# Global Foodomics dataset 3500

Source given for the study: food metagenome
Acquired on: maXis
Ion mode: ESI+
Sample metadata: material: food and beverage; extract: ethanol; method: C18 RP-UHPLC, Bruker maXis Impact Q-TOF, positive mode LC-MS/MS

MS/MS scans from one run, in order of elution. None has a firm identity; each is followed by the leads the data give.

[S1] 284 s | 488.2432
Abundant, >25%: m/z 162.0218 [C5H8NO3S+] / 144.0112 [C5H6NO2S+] / 116.0169 [C4H6NOS+] / 256.1726 [C14H26NOS+]
Less abundant, 5-25%: m/z 145.0604 [C5H9N2O3+] / 113.0417 [C6H9S+] / 121.1019 [C9H13+] / 239.1466 [C14H23OS+] / 413.2132 / 131.0523 [C6H11OS+] / 213.1310 [C12H21OS+] / 195.1212 / 123.0444 [C7H7O2+] / 231.0656 / 163.1488 [C12H19+] / 359.2003 [C17H31N2O4S+] / 93.0702 [C7H9+] / 342.1747 [C17H28NO4S+] / 107.0854 [C8H11+] / 95.0858 [C7H11+] / 163.0231 / 142.0312 [C6H8NOS+] / 130.0502 [C5H8NO3+] / 129.0656 [C5H9N2O2+] / 135.1176 [C10H15+] / 109.1024 / 157.0679 [C8H13OS+] / 133.1005 [C10H13+]
Low abundance, <5%: m/z 179.0500 [C13H7O+] / 267.0663 [C16H11O4+] / 257.1812 / 414.2174 / 164.0187 [C4H6NO6+] / 343.1760 [C17H27O7+]
Which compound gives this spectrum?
Ion formula probably C22H38N3O7S+. Class: Carboxylic acids and derivatives. (p = 0.54)

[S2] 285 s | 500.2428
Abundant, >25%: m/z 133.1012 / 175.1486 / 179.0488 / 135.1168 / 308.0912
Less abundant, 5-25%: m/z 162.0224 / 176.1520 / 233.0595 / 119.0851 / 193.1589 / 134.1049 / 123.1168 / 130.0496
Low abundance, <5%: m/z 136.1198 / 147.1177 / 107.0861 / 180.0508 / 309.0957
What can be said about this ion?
Tentative formulas, best first: C23H38N3O7S+ 0.19. By mass alone: 135.1168 C10H15+, 133.1012 C10H13+, 130.0496 C5H8NO3+, 123.1168 C9H15+, 119.0851 C9H11+.

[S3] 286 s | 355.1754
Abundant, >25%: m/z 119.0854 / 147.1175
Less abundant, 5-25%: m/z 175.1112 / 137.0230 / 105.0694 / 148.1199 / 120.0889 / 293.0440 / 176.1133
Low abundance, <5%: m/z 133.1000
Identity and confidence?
Tentative formulas, best first: C18H27O7+ 0.72. Top candidate: [M+H]+ of C18H26O7. Under C18H27O7+: fragment formulas: 175.1112 C12H15O+, 147.1175 C11H15+, 137.0230 C7H5O3+, 119.0854 C9H11+, 105.0694 C8H9+. Precursor loses C6H12O6 to 175.1112.

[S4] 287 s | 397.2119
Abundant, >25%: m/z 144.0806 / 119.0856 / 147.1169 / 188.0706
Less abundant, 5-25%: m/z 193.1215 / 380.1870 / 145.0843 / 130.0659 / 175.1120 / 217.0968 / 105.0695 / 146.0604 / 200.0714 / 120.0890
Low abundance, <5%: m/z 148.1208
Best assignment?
Tentative formulas, best first: C23H29N2O4+ 0.65. Top candidate: [M+H]+ of C23H28N2O4. Under C23H29N2O4+: assigned ions: 380.1870 C23H26NO4+, 217.0968 C12H13N2O2+, 200.0714 C12H10NO2+, 193.1215 C12H17O2+, 188.0706 C11H10NO2+, 175.1120 C12H15O+, 147.1169 C11H15+, 146.0604 C9H8NO+, 144.0806 C10H10N+, 130.0659 C9H8N+, 119.0856 C9H11+, 105.0695 C8H9+.

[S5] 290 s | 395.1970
Abundant, >25%: m/z 220.1130 [C16H14N+] / 248.1437 [C18H18N+] / 167.0727 [C12H9N+•] / 234.1266 / 378.1741 / 144.0806 [C10H10N+] / 232.1123 [C17H14N+] / 244.1120 [C18H14N+] / 168.0798 / 246.1279 [C18H16N+] / 258.1293 / 321.1715 [C21H23NO2+•] / 119.0860 [C9H11+] / 233.1183 [C14H17O3+] / 221.1170 / 194.0960 [C14H12N+] / 322.1813 [C21H24NO2+] / 130.0670
Less abundant, 5-25%: m/z 181.0869 [C10H13O3+] / 249.1481 / 260.1443 [C19H18N+] / 245.1200 [C18H15N+•] / 147.1160 [C11H15+] / 206.0981 / 156.0794 / 304.1316 / 218.0963 [C16H12N+] / 219.1052 [C16H13N+•] / 332.1652 [C22H22NO2+] / 169.0801 / 207.1046 [C15H13N+•] / 157.0823 / 180.0830 / 318.1511 / 215.0811 [C12H11N2O2+] / 286.1605 [C21H20N+]
Which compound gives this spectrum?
Ion C23H27N2O4+, likely [M+H]+ of C23H26N2O4; structure open. (p = 0.82)

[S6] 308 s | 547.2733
Abundant, >25%: m/z 547.2735 [C24H44NaO12+ precursor]
Less abundant, 5-25%: m/z 401.2160 [C18H34NaO8+]
Low abundance, <5%: m/z 402.2238 / 291.1313 / 349.1100 [C12H22NaO10+] / 115.0746 [C6H11O2+] / 331.0969 / 337.1064 / 463.1783 [C18H32NaO12+] / 545.2568 / 109.1001 / 85.0266 [C2H6NaO2+] / 175.1494 / 389.0601
What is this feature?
Ion formula probably C24H44NaO12+. (p = 0.66)

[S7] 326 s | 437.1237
Abundant, >25%: m/z 137.0227 [C7H5O3+] / 163.0392 [C9H7O3+] / 147.0438 [C9H7O2+] / 437.1242 [C24H21O8+ precursor] / 148.0521 [C9H8O2+•] / 273.0729
Less abundant, 5-25%: m/z 243.0629 / 271.0602 [C15H11O5+] / 407.1116 [C23H19O7+] / 419.1103 / 229.0535 / 309.0779 / 297.0750 [C17H13O5+] / 123.0437 [C7H7O2+] / 187.0400 [C11H7O3+] / 149.0581 / 215.0670 / 272.0618 / 138.0273 / 164.0444 / 133.0266 / 225.0560 / 255.0668 / 420.1211 / 130.0431 / 137.0610 / 136.0513 / 197.0584 / 213.0558 / 401.1121 / 228.0795 / 408.1226
Best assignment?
Ion formula probably C24H21O8+. (p = 0.80)

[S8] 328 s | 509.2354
Abundant, >25%: m/z 289.0540 [C9H14NaO9+]
Less abundant, 5-25%: m/z 463.1953 [C22H32NaO9+] / 509.2329 [C24H38NaO10+ precursor] / 119.0846 / 133.0991 / 245.0659 [C10H13O7+] / 290.0532 / 506.3366
Low abundance, <5%: m/z 175.1486 [C13H19+]
Annotation?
Ion C24H38NaO10+, likely [M+Na]+ of C24H38O10; structure open. A better scan would help confirm this. (p = 0.85)

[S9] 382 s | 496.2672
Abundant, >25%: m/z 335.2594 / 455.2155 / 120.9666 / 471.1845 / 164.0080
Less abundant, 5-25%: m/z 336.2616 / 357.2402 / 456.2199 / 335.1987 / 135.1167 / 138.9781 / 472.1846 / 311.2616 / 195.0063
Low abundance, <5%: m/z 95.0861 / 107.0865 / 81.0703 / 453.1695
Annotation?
Ion formula probably C22H43NO9P+. A better scan would help confirm this.

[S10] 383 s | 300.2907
Abundant, >25%: m/z 282.2787 [C18H36NO+] / 300.2896 [C18H38NO2+ precursor] / 280.2651 / 270.2796 [C17H36NO+]
Less abundant, 5-25%: m/z 264.2694 [C18H34N+] / 250.2536 [C17H32N+] / 262.2551 / 284.2938 / 95.0858 [C7H11+] / 252.2699 [C17H34N+] / 254.2832 [C17H36N+] / 283.2846 / 109.1003 [C8H13+] / 93.0695 [C7H9+] / 135.1171 [C10H15+] / 281.2692 / 238.2552 / 81.0684 / 91.0535 [C7H7+] / 110.0949 / 79.0528 / 106.0851 / 240.2697 [C16H34N+] / 107.0848 [C8H11+] / 255.2872 / 251.2589 / 121.1032 / 224.2392
Low abundance, <5%: m/z 271.2834 / 60.0454 / 96.0810 [C6H10N+] / 283.2474 / 136.1128 [C9H14N+]
Which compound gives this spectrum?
Ion C18H38NO2+, likely [M+H]+ of C18H37NO2; structure open. (p = 0.75)
